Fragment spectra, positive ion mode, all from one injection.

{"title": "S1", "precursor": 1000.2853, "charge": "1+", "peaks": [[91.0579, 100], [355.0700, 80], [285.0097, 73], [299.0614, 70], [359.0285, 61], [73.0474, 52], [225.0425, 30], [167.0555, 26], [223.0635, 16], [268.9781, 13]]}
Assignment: Reads as siloxane background ion. Confidence 0.95. Observed at 399 s.

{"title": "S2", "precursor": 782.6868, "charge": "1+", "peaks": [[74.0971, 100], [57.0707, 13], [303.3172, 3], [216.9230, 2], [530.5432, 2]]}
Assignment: Small ions: 74.0971 C4H12N+, 57.0707 C4H9+. Observed at 433 s.

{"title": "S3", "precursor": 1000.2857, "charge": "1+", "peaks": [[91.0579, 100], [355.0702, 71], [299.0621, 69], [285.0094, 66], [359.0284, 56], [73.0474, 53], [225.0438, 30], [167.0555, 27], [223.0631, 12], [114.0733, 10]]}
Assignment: Reads as siloxane background ion. Confidence 0.95. Observed at 427 s.

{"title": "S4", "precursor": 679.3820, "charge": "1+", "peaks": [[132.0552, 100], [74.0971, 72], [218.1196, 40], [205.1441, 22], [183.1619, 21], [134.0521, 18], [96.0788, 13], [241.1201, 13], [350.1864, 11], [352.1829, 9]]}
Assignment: Small ions: 132.0552 C7H6N3+, 74.0971 C4H12N+. Observed at 388 s.

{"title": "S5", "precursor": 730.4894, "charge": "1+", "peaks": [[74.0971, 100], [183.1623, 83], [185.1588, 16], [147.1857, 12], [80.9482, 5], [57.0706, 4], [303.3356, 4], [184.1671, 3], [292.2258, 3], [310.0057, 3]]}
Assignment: Small ions: 74.0971 C4H12N+. Ranked ion formulas (unconfirmed): C42H68NO9+ (score 0.31, explains 53%). Observed at 389 s.

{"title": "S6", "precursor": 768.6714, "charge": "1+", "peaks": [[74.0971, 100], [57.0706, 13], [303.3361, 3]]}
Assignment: Small ions: 74.0971 C4H12N+, 57.0706 C4H9+. Observed at 408 s.

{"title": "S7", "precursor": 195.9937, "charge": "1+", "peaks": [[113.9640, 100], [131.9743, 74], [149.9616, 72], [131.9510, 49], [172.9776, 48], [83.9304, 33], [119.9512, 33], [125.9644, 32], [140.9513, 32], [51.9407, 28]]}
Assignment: Reads as inorganic or metal-containing ion. Confidence 0.80. Observed at 458 s.

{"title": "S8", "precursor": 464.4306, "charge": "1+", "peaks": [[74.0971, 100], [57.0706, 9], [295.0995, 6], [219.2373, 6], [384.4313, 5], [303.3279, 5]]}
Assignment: Small ions: 74.0971 C4H12N+, 57.0706 C4H9+. Observed at 424 s.

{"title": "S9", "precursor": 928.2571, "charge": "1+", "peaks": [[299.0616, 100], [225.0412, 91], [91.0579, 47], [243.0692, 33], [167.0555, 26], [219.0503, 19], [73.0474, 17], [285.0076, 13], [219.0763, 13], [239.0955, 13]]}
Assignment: Reads as siloxane background ion. Confidence 0.95. Observed at 424 s.

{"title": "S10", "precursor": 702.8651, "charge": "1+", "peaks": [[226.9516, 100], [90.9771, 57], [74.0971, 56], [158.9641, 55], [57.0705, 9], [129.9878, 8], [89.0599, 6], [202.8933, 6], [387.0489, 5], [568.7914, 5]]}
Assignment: Small ions: 89.0599 C4H9O2+, 74.0971 C4H12N+, 57.0705 C4H9+. Observed at 391 s.

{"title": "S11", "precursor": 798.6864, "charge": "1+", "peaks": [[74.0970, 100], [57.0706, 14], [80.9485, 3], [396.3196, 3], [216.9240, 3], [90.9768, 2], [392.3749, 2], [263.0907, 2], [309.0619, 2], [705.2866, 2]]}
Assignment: Small ions: 74.0970 C4H12N+, 57.0706 C4H9+. Observed at 423 s.

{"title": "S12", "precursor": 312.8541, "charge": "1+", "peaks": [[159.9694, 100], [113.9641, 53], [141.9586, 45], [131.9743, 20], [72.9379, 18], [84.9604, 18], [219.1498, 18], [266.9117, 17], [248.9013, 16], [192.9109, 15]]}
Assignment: Reads as inorganic or metal-containing ion. Confidence 0.80. Observed at 459 s.

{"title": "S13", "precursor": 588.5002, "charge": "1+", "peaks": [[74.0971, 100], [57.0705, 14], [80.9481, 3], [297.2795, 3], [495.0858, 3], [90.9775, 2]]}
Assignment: Small ions: 74.0971 C4H12N+, 57.0705 C4H9+. Ranked ion formulas (unconfirmed): C37H66NO4+ (score 0.51, explains 76%). Observed at 409 s.

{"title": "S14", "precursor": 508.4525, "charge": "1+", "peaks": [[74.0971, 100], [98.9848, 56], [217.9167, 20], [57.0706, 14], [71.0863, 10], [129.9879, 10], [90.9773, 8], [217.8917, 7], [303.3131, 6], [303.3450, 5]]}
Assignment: Small ions: 74.0971 C4H12N+, 71.0863 C5H11+, 57.0706 C4H9+. Observed at 374 s.

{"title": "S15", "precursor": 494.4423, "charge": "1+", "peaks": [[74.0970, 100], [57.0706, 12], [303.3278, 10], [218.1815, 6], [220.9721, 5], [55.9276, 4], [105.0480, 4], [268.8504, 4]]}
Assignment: Small ions: 74.0970 C4H12N+, 57.0706 C4H9+. Observed at 412 s.

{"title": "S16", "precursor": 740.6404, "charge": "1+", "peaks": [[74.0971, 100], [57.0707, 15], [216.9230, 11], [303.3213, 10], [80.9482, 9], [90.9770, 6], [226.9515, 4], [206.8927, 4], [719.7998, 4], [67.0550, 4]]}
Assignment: Small ions: 74.0971 C4H12N+, 57.0707 C4H9+. Ranked ion formulas (unconfirmed): C44H86NO7+ (score 0.44, explains 41%). Observed at 413 s.

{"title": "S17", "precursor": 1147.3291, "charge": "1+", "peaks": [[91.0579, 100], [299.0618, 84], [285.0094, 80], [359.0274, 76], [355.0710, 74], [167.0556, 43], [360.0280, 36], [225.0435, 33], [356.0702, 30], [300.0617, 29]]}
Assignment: Reads as siloxane background ion. Confidence 0.95. Observed at 424 s.

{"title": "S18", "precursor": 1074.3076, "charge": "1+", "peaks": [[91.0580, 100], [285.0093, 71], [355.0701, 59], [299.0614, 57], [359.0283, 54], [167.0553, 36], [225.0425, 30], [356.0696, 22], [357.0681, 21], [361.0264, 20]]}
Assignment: Reads as siloxane background ion. Confidence 0.95. Observed at 396 s.

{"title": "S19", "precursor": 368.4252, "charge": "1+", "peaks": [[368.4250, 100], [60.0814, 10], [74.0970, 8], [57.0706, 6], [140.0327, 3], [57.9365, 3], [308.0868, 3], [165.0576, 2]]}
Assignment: Ion formula probably C25H54N+. Confidence 0.87. Observed at 378 s.
Ranked candidates for C25H54N [M]+: 0.18 docosyl(trimethyl)azanium, CCCCCCCCCCCCCCCCCCCCCC[N+](C)(C)C; 0.03 methyltrioctylammonium, CCCCCCCC[N+](C)(CCCCCCCC)CCCCCCCC; 0.79 none of these

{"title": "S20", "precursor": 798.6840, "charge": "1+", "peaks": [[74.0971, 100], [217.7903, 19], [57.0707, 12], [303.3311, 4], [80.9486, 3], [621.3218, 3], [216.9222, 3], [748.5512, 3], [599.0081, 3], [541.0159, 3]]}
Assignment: Small ions: 74.0971 C4H12N+, 57.0707 C4H9+. Observed at 377 s.

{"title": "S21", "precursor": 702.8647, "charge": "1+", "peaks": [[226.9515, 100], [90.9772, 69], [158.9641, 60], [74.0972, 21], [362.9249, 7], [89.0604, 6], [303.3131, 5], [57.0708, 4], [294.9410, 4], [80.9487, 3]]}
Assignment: Small ions: 89.0604 C4H9O2+, 74.0972 C4H12N+. Observed at 414 s.

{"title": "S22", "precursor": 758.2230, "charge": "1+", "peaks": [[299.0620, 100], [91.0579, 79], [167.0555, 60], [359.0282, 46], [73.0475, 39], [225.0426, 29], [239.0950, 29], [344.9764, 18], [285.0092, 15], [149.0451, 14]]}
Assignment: Reads as siloxane background ion. Confidence 0.95. Observed at 392 s.

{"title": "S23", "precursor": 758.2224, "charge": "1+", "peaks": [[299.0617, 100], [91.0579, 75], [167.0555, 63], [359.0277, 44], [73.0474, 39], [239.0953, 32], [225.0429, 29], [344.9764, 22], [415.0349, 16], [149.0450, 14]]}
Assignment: Reads as siloxane background ion. Confidence 0.95. Observed at 414 s.

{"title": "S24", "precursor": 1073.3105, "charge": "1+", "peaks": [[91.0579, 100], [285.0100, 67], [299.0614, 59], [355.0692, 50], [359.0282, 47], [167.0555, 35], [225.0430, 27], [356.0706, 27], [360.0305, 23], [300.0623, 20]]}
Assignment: Reads as siloxane background ion. Confidence 0.95. Observed at 407 s.

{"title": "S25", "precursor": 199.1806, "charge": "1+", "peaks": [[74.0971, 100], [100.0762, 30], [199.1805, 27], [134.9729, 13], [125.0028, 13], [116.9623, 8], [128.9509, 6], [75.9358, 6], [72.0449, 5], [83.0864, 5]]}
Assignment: Ion formula probably C11H23N2O+. Confidence 0.57. Observed at 457 s.
Ranked candidates for C11H22N2O [M+H]+: 0.19 3-cyclohexyl-1,1-diethylurea, CCN(CC)C(=O)NC1CCCCC1; 0.81 none of these

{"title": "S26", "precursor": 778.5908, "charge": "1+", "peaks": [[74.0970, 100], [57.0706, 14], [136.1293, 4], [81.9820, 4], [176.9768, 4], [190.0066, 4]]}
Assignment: Small ions: 74.0970 C4H12N+, 57.0706 C4H9+. Observed at 413 s.

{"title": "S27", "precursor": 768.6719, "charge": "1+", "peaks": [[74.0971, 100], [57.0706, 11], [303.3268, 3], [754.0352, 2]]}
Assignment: Small ions: 74.0971 C4H12N+, 57.0706 C4H9+. Observed at 386 s.

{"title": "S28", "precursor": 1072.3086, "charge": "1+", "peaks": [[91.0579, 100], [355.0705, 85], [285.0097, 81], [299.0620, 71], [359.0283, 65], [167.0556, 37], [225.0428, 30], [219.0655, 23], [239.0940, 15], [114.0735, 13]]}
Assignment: Reads as siloxane background ion. Confidence 0.95. Observed at 378 s.

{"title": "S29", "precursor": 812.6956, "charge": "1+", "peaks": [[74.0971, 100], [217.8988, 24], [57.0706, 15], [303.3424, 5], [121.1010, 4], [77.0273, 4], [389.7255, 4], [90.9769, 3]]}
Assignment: Small ions: 74.0971 C4H12N+, 57.0706 C4H9+. Observed at 412 s.

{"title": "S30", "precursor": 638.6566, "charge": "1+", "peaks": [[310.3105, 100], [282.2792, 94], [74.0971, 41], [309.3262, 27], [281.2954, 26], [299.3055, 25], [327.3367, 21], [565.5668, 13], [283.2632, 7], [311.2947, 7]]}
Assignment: Small ions: 74.0971 C4H12N+. Ranked ion formulas (unconfirmed): C40H84N3O2+ (score 0.21, explains 90%). Observed at 440 s.

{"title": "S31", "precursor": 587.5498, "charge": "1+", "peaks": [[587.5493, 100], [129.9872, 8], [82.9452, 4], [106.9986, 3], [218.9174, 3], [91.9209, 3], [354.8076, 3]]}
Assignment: Reads as inorganic or metal-containing ion. Confidence 0.65. Observed at 414 s.

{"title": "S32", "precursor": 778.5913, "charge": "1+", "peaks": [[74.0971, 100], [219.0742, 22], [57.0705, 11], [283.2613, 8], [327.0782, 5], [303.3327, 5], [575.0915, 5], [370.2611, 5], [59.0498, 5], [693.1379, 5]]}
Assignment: Small ions: 74.0971 C4H12N+, 57.0705 C4H9+. Observed at 371 s.

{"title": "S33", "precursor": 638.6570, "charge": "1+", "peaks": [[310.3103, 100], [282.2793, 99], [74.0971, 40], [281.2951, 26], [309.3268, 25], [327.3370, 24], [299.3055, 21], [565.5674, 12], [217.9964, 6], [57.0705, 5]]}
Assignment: Small ions: 74.0971 C4H12N+, 57.0705 C4H9+. Ranked ion formulas (unconfirmed): C40H84N3O2+ (score 0.10, explains 85%). Observed at 379 s.

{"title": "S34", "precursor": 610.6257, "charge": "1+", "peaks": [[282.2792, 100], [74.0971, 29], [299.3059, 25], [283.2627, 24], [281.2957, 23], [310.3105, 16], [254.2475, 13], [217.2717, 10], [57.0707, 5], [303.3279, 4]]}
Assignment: Small ions: 74.0971 C4H12N+, 57.0707 C4H9+. Ranked ion formulas (unconfirmed): C38H80N3O2+ (score 0.27, explains 81%). Observed at 397 s.

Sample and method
Run type: blank
Project: ChemProp2-Xenobiotic Metabolism
